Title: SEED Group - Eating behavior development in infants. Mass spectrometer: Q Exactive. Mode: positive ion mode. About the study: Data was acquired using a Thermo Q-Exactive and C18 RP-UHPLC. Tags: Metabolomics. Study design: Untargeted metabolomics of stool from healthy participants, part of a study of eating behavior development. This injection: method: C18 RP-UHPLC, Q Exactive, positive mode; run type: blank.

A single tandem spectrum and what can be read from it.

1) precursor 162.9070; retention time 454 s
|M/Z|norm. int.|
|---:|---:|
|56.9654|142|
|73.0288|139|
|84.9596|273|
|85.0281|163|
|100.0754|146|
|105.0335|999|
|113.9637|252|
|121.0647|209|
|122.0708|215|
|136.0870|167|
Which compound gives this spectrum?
Not annotated.
